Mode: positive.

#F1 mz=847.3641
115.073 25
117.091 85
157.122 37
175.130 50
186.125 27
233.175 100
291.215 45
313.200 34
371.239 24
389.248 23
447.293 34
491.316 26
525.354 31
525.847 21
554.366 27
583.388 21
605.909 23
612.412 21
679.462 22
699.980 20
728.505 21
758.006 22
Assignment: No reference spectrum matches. No formula scored well. Fragments with one fitting formula: 157.122 C9H17O2+, 117.091 C6H13O2+. RT = 11.9 min

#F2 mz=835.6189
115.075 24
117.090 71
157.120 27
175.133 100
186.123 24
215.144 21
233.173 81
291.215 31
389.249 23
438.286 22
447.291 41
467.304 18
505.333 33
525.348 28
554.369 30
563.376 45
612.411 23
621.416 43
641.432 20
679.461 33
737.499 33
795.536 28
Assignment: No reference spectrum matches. No formula scored well. Fragments with one fitting formula: 117.090 C6H13O2+, 115.075 C6H11O2+. RT = 11.9 min

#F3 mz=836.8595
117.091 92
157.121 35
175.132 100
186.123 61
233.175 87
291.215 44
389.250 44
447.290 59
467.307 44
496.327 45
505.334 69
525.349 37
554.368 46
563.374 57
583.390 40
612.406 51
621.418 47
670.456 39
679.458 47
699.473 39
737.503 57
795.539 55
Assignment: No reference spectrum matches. No formula scored well. Fragments with one fitting formula: 117.091 C6H13O2+. RT = 11.9 min

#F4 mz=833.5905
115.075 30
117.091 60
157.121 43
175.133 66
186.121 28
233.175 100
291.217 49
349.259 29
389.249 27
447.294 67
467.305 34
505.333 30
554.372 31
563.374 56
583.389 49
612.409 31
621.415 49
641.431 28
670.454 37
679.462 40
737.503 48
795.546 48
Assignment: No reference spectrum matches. No formula scored well. Fragments with one fitting formula: 117.091 C6H13O2+, 115.075 C6H11O2+. RT = 12.1 min

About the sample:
Organism or sample type: Mus musculus
Mass spectrometer: impact
Material: caecum tissue
Method: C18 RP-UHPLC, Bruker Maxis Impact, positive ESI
Health: healthy
Extract: methanol-water (1:1)
Study: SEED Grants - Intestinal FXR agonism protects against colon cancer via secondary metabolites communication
Keywords: SEED Grants, Mouse, GNPS, Metabolomics
